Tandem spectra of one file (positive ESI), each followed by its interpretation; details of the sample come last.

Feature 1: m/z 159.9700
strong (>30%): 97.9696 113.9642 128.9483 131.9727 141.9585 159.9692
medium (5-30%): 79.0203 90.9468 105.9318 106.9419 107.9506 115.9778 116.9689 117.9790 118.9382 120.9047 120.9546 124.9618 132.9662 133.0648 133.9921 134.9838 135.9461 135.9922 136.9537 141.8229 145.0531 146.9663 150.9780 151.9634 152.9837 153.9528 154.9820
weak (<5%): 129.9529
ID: Reads as inorganic or metal-containing ion. Estimated probability 0.80. tR 3.4 min.

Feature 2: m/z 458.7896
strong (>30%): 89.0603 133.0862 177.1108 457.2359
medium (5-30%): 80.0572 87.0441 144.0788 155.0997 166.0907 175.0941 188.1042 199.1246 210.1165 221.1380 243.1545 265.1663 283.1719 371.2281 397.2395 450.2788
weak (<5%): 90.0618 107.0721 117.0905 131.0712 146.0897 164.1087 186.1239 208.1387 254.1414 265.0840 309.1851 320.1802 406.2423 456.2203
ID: No confident match or formula. tR 3.4 min.

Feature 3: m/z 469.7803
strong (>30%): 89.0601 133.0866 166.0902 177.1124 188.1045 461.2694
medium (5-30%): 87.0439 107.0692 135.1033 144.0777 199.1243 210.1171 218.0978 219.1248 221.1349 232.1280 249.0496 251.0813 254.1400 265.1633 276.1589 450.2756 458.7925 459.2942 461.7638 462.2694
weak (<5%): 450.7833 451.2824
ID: No confident match or formula. tR 3.4 min.

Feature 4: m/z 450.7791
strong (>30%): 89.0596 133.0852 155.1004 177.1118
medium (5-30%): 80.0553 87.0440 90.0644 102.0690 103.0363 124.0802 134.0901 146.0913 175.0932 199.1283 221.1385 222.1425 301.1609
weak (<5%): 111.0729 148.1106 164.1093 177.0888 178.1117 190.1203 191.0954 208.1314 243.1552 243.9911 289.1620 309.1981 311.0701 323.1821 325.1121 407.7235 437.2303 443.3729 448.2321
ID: Unassigned. tR 3.4 min.

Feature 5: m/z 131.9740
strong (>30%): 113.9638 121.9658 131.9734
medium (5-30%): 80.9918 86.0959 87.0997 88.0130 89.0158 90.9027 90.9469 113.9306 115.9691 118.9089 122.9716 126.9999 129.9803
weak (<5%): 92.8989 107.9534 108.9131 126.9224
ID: Reads as inorganic or metal-containing ion. Estimated probability 0.80. tR 3.4 min.

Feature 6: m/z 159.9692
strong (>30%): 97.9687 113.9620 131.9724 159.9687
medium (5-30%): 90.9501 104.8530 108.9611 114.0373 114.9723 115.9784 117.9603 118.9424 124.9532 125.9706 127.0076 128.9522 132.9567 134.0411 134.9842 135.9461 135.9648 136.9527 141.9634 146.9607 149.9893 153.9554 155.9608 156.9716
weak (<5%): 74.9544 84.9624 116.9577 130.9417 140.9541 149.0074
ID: Reads as inorganic or metal-containing ion. Estimated probability 0.80. tR 3.4 min.

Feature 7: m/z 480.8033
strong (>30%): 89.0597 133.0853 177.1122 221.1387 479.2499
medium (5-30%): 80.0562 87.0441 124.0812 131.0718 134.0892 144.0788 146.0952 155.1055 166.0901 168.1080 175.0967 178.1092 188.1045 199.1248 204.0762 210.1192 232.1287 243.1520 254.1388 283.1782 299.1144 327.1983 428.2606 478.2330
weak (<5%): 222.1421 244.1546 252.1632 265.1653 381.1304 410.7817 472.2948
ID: Unassigned. tR 3.4 min.

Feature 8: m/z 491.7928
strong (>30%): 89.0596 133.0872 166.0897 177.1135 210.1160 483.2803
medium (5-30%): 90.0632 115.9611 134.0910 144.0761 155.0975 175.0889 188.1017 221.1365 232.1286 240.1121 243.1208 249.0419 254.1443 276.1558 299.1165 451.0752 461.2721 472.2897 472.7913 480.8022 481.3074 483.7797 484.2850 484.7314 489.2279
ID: Unknown. tR 3.4 min.

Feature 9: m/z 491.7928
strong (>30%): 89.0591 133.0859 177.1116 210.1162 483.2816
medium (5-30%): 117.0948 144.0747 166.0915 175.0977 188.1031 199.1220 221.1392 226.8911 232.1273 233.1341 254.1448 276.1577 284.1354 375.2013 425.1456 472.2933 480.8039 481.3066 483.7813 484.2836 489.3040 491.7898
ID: No annotation. tR 3.4 min.

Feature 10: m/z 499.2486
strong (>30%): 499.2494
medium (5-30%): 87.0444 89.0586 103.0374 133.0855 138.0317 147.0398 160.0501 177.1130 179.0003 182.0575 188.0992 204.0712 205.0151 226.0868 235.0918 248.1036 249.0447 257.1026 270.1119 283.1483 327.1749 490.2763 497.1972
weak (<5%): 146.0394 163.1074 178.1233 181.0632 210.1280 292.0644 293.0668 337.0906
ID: No confident match or formula. tR 3.4 min.

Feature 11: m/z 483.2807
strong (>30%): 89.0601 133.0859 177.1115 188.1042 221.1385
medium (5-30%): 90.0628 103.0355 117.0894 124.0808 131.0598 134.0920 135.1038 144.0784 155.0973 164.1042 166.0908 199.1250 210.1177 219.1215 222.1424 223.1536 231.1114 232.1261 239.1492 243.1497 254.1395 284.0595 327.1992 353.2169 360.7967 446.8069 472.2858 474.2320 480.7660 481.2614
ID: No annotation. tR 3.4 min.

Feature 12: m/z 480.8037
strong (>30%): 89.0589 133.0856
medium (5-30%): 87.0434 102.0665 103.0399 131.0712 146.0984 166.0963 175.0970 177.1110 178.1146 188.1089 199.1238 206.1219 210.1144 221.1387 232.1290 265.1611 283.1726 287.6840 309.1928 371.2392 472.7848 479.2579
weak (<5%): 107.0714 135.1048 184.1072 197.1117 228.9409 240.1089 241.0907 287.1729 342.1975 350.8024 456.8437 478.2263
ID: No confident match or formula. tR 3.4 min.

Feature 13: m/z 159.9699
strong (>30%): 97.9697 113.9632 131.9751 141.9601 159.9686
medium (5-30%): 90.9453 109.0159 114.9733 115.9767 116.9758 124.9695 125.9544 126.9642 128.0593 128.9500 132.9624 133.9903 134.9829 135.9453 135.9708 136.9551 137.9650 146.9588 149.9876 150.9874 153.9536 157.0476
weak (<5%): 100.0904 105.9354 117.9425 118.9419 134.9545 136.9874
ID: Reads as inorganic or metal-containing ion. Estimated probability 0.80. tR 3.4 min.

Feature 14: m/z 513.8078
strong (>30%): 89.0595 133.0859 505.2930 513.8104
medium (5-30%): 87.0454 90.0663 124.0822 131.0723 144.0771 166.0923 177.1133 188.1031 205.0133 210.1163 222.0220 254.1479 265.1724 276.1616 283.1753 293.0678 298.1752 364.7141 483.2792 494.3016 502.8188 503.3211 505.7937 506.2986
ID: No confident match or formula. tR 3.4 min.

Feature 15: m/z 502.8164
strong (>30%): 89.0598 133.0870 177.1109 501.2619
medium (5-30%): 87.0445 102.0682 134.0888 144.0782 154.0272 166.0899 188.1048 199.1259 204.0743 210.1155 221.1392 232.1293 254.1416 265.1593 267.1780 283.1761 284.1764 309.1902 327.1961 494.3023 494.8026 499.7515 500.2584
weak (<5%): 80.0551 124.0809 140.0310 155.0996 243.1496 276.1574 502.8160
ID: No confident match or formula. tR 3.4 min.

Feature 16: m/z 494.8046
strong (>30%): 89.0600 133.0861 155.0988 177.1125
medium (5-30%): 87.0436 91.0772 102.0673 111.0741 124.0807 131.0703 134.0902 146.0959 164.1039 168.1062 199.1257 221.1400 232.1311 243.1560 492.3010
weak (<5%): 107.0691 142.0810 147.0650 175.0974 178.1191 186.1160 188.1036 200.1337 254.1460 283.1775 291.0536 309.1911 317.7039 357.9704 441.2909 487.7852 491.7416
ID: Not annotated. tR 3.4 min.

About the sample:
Organism or sample type: Homo sapiens
Mass spectrometer: maXis
Study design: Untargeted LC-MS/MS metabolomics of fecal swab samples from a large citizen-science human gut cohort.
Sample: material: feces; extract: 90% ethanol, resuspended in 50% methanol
Data set: AmericanGut3K dataset
